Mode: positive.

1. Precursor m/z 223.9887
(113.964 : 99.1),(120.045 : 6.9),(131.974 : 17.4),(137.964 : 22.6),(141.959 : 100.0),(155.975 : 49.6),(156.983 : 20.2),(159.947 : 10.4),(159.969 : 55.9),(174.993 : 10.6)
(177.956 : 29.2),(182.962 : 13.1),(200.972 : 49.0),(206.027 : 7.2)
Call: Reads as inorganic or metal-containing ion. Confidence 0.80. Retention 7.1 min.

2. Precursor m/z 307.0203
(86.990 : 4.4) [C3H3OS+],(105.001 : 2.1),(141.978 : 2.3),(203.027 : 28.3) [C10H7N2OS+ (loss of C3H4O2S)],(219.989 : 72.2) [C10H6NOS2+ (loss of C3H5NO2)],(229.043 : 5.9) [C12H9N2OS+ (loss of CH2O2S)],(261.015 : 43.1) [C12H9N2OS2+ (loss of CH2O2)],(263.031 : 3.1) [C12H11N2OS2+ (loss of CO2)],(307.021 : 100.0) [C13H11N2O3S2+ precursor]
Call: Tentatively O=C(O)C1CSC(c2csc(-c3ccccc3O)n2)=N1 (C13H10N2O3S2, [M+H]+). Likely class: Carboxylic acids and derivatives. Confidence 0.55. Retention 7.2 min.
Ranked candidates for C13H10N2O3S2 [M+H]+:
O=C(O)C1CSC(c2csc(-c3ccccc3O)n2)=N1: 0.55
C=COc1ccc2nc(C3=NC(C(=O)O)CS3)sc2c1: 0.06
O=C(O)C1CSC(C=Cc2nc3ccc(O)cc3s2)=N1: 0.03
none of these: 0.36

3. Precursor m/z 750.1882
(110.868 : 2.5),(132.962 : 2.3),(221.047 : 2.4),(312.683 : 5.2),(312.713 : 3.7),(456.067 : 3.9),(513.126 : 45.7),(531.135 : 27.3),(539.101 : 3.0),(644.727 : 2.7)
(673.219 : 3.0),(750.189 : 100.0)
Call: No formula scored well. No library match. Retention 7.2 min.

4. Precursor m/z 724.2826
(137.023 : 82.3) [C7H5O3+],(141.103 : 21.0) [C7H13N2O+],(192.066 : 7.0) [C10H10NO3+],(194.081 : 95.9) [C10H12NO3+],(210.076 : 27.8) [C10H12NO4+],(233.092 : 14.3) [C12H13N2O3+],(238.071 : 9.7) [C11H12NO5+],(277.118 : 28.7) [C14H17N2O4+],(307.177 : 10.3),(351.203 : 17.1)
(443.192 : 23.6),(487.219 : 100.0),(588.263 : 8.8),(724.284 : 23.2) [C35H42N5O12+ precursor]
Call: Tentative composition C35H42N5O12+. Confidence 0.59. Retention 7.2 min.

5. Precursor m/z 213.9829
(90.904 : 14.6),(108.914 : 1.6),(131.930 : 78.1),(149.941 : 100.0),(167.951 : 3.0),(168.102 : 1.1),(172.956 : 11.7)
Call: Reads as inorganic or metal-containing ion. Confidence 0.80. Retention 7.3 min.

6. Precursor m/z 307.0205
(86.990 : 3.5) [C3H3OS+],(100.951 : 0.9),(105.001 : 2.5),(141.978 : 3.1) [C5H4NS2+ (loss of C8H7NO3)],(203.027 : 26.3) [C10H7N2OS+ (loss of C3H4O2S)],(219.989 : 65.3) [C10H6NOS2+ (loss of C3H5NO2)],(229.002 : 0.8),(229.043 : 5.9) [C12H9N2OS+ (loss of CH2O2S)],(261.015 : 43.4) [C12H9N2OS2+ (loss of CH2O2)],(263.031 : 3.6) [C12H11N2OS2+ (loss of CO2)]
(307.021 : 100.0) [C13H11N2O3S2+ precursor]
Call: Tentatively O=C(O)C1CSC(c2csc(-c3ccccc3O)n2)=N1 (C13H10N2O3S2, [M+H]+). Confidence 0.55. Retention 7.3 min.
Ranked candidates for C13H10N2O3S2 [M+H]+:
O=C(O)C1CSC(c2csc(-c3ccccc3O)n2)=N1: 0.55
C=COc1ccc2nc(C3=NC(C(=O)O)CS3)sc2c1: 0.06
O=C(O)C1CSC(C=Cc2nc3ccc(O)cc3s2)=N1: 0.03
none of these: 0.36

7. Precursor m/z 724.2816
(137.023 : 64.2) [C7H5O3+],(141.103 : 23.0) [C7H13N2O+],(194.081 : 94.0) [C10H12NO3+],(210.076 : 22.6) [C10H12NO4+],(233.092 : 13.1) [C12H13N2O3+],(238.072 : 9.6),(251.139 : 6.7) [C13H19N2O3+],(277.117 : 30.6) [C12H15N5O3+•],(307.178 : 10.7) [C15H23N4O3+],(351.202 : 16.2)
(443.191 : 28.0) [C21H31O10+],(487.219 : 100.0),(588.266 : 11.1) [C28H38N5O9+ (loss of C7H4O3)],(724.283 : 20.4) [C35H42N5O12+ precursor]
Call: Tentative composition C35H42N5O12+. Confidence 0.59. Retention 7.3 min.

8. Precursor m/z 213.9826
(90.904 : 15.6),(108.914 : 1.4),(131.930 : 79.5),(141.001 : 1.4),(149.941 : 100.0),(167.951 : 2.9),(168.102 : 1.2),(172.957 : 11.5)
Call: Reads as inorganic or metal-containing ion. Confidence 0.80. Retention 7.4 min.

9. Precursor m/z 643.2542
(195.063 : 28.8) [C8H12NaO4+],(213.073 : 10.5) [C8H14NaO5+],(244.299 : 1.8),(256.965 : 1.8),(281.100 : 44.5) [C12H18NaO6+],(299.109 : 12.1) [C12H20NaO7+],(367.137 : 26.6) [C16H24NaO8+],(385.146 : 14.3) [C16H26NaO9+],(445.124 : 2.2),(453.174 : 10.1)
(471.185 : 6.7),(539.212 : 7.8),(557.222 : 6.4),(643.258 : 100.0) [C28H44NaO15+ precursor]
Call: Likely CC(O)CC(=O)OC(C)CC(=O)OC(C)CC(=O)OC(C)CC(=O)OC(C)CC(=O)OC(C)CC(=O)OC(C)CC(=O)O (C28H44O15, [M+Na]+). Likely class: Carboxylic acids and derivatives. Confidence 0.80. Retention 7.4 min.
Ranked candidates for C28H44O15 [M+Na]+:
CC(O)CC(=O)OC(C)CC(=O)OC(C)CC(=O)OC(C)CC(=O)OC(C)CC(=O)OC(C)CC(=O)OC(C)CC(=O)O: 0.80
none of these: 0.20

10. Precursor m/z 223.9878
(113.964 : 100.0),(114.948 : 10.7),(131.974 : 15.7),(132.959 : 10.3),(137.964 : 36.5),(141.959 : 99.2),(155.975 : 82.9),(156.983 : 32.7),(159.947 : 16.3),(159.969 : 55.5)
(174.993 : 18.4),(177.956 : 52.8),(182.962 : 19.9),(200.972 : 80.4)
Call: Reads as inorganic or metal-containing ion. Confidence 0.80. Retention 7.6 min.

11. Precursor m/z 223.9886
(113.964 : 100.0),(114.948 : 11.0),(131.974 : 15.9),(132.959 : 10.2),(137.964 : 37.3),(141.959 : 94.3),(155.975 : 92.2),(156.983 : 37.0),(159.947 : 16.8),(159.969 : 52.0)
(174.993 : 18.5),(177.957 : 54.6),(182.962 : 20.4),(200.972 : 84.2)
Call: Reads as inorganic or metal-containing ion. Confidence 0.80. Retention 7.6 min.

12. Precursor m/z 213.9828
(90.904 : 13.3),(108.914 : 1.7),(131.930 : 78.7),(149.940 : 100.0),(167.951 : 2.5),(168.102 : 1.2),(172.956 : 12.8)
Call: Reads as inorganic or metal-containing ion. Confidence 0.80. Retention 7.7 min.

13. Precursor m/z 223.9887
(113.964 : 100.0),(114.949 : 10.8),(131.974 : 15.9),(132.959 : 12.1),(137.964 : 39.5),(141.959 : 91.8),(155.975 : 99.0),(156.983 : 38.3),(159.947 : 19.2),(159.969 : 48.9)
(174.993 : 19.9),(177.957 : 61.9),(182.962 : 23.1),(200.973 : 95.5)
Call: Reads as inorganic or metal-containing ion. Confidence 0.80. Retention 7.7 min.

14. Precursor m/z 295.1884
(83.086 : 4.1) [C6H11+],(85.029 : 23.5) [C4H5O2+],(101.024 : 13.2) [C4H5O3+ (loss of C11H23NaO)],(121.102 : 5.6) [C9H13+ (loss of C6H15NaO4)],(133.102 : 5.3) [C10H13+ (loss of C5H15NaO4)],(139.112 : 6.8) [C9H15O+ (loss of C6H13NaO3)],(165.055 : 4.4),(175.112 : 8.7) [C12H15O+ (loss of C3H13NaO3)],(193.123 : 9.3) [C12H17O2+ (loss of C3H11NaO2)],(203.107 : 4.5)
(221.117 : 29.3),(239.128 : 8.0),(272.094 : 4.5),(295.189 : 100.0) [C15H28NaO4+ precursor]
Call: Tentative composition C15H28NaO4+. Another ion of the same compound would help confirm this. Confidence 0.78. Retention 7.8 min.

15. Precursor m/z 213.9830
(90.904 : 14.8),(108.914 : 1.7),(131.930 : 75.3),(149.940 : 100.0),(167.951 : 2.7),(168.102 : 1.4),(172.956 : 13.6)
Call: Reads as inorganic or metal-containing ion. Confidence 0.80. Retention 7.8 min.

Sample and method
Instrument: Q Exactive
Material: siderophore standard mixture
Dose: 100 uM iron
Run type: standard
Dataset: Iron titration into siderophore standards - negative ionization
